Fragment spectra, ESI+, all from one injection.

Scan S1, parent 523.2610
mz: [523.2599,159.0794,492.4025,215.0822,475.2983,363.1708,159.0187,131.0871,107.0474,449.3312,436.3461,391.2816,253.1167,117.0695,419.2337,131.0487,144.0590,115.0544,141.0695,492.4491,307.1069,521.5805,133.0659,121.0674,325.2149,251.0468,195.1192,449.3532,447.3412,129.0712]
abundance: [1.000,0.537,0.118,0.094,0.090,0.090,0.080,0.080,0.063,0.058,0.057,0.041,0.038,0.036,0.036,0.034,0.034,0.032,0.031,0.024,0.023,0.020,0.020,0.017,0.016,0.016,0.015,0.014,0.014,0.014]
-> By mass alone: 141.0695 C11H9+, 117.0695 C9H9+, 115.0544 C9H7+. Formula: undetermined. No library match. RT 5.4 min.

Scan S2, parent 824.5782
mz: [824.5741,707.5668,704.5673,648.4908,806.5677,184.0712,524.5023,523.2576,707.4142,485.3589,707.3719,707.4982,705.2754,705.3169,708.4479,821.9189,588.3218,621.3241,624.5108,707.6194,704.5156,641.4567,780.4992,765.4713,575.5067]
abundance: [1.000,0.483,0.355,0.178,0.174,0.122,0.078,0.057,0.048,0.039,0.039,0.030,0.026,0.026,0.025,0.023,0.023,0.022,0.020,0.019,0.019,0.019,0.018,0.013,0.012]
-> Best ion formula, uncertain: C46H83NO9P+. This scan alone may not settle the call. RT 5.4 min.

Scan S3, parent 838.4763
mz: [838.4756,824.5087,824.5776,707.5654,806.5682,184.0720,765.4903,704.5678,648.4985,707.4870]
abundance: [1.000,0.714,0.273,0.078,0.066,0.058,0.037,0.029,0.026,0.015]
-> Best ion formula, uncertain: C48H69KN3O7+. This ion alone may not settle the call. RT 5.4 min.

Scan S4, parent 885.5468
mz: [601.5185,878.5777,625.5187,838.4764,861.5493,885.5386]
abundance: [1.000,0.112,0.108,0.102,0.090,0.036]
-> Best ion formula, uncertain: C47H82O13P+. This ion alone may not settle the call. Confidence 0.74. RT 5.4 min.
Fragment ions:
601.5185 C39H69O4+
885.5386 C47H82O13P+ precursor

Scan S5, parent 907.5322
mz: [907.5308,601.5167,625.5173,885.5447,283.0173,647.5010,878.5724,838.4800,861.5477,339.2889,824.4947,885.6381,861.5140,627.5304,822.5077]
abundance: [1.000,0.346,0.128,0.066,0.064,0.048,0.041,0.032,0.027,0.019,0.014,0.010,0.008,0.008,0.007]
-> Likely the lipid PI 38:5 (C47H81O13P, [M+Na]+). Confidence 0.71. RT 5.4 min.

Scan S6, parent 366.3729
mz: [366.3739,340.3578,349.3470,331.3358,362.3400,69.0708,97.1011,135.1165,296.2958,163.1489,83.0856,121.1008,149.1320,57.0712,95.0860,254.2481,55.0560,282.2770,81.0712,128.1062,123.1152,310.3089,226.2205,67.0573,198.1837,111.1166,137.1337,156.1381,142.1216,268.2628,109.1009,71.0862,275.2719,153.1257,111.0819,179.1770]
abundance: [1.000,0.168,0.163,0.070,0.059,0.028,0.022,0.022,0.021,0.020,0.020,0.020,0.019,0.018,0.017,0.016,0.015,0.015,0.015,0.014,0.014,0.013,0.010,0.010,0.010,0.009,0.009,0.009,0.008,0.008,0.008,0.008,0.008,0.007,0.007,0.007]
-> Tentatively the lipid FA 24:1 amide (C24H47NO, [M+H]+). Confidence 0.59. RT 5.4 min.
Fragment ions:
57.0712 C4H9+
69.0708 C5H9+
71.0862 C5H11+
83.0856 C6H11+
95.0860 C7H11+
97.1011 C7H13+
109.1009 C8H13+
111.1166 C8H15+
121.1008 C9H13+
128.1062 C7H14NO+
135.1165 C10H15+
137.1337 C10H17+
142.1216 C8H16NO+
149.1320 C11H17+
156.1381 C9H18NO+
163.1489 C12H19+
198.1837 C12H24NO+
254.2481 C16H32NO+
268.2628 C17H34NO+ loss of C7H14
282.2770 C18H36NO+ loss of C6H12
296.2958 C19H38NO+ loss of C5H10
310.3089 C20H40NO+ loss of C4H8
331.3358 C24H43+ loss of H2O + NH3
340.3578 C22H46NO+ loss of C2H2
349.3470 C24H45O+ loss of NH3
366.3739 C24H48NO+ precursor

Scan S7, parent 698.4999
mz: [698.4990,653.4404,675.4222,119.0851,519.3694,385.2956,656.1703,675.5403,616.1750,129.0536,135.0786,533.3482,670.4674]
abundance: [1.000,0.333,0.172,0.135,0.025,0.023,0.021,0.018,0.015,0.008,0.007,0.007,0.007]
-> Neutral losses: C2H7N to 653.4404. By mass alone: 119.0851 C9H11+. Formula: undetermined. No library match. RT 5.4 min.

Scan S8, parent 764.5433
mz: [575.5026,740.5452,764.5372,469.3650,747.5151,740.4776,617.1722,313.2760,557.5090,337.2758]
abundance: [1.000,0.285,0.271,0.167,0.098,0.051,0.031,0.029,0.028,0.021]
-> Best ion formula, uncertain: C40H79NO10P+. Class: Glycerophospholipids. Confidence 0.85. RT 5.5 min.
Fragment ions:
469.3650 C24H54O6P+
575.5026 C37H67O4+
747.5151 C40H76O10P+ loss of NH3
764.5372 C40H79NO10P+ precursor

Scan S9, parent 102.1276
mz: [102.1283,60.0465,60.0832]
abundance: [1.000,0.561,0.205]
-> Best ion formula, uncertain: C6H16N+. RT 5.5 min.

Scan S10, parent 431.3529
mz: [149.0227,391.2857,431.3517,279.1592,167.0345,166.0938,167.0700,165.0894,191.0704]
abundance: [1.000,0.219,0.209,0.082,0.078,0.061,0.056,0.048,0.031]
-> Best ion formula, uncertain: C28H47O3+. Confidence 0.71. RT 5.5 min.
Fragment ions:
149.0227 C8H5O3+
167.0700 C9H11O3+
431.3517 C28H47O3+ precursor

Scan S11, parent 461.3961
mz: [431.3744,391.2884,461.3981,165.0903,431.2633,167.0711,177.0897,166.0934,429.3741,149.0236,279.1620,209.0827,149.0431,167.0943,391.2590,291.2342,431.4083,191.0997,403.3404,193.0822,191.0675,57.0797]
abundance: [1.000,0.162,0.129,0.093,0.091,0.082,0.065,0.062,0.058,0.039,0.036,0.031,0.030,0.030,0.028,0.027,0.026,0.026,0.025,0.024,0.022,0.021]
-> Best ion formula, uncertain: C30H53O3+. This scan alone may not settle the call. Much of the strong signal is not assigned to this ion. RT 5.5 min.

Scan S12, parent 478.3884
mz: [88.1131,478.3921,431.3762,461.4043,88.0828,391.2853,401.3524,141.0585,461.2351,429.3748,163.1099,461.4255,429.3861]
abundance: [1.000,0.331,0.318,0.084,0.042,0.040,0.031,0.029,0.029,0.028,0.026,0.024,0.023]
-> Best ion formula, uncertain: C29H52NO4+. This scan alone may not settle the call. Confidence 0.74. RT 5.5 min.

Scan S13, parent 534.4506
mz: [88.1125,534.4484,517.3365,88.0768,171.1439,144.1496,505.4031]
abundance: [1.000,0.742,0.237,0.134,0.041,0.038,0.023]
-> Best ion formula, uncertain: C33H60NO4+. This scan alone may not settle the call. Confidence 0.71. RT 5.5 min.
Fragment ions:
88.0768 C4H10NO+
88.1125 C5H14N+
534.4484 C33H60NO4+ precursor

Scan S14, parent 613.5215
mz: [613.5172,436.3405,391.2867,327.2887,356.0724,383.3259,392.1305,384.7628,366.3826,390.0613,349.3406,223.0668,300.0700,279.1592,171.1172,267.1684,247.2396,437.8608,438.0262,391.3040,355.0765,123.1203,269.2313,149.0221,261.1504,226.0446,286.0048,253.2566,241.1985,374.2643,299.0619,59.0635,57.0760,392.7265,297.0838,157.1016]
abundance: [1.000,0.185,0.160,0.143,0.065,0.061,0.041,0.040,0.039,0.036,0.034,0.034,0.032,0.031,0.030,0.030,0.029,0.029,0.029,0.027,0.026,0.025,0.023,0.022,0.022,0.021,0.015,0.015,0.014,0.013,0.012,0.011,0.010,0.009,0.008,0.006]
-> Best ion formula, uncertain: C40H69O4+. RT 5.6 min.

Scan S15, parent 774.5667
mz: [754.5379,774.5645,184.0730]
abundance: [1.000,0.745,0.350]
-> Best ion formula, uncertain: C42H81NO9P+. RT 5.6 min.

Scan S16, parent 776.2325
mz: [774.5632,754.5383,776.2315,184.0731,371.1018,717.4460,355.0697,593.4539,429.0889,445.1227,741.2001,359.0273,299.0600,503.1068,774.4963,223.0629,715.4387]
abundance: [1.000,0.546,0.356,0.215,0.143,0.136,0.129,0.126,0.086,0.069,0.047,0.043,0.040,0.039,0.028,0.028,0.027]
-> Likely siloxane background ion. This scan alone may not settle the call. Confidence 0.93. RT 5.6 min.

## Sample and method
Organism or sample type: Mus musculus
Time: 10 months
Treatment: maternal Western high-fat diet, no BPA
Material: plasma
Title: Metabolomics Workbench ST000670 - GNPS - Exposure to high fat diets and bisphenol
Tags: Metabolomics Workbench, ST000670, MS analysis
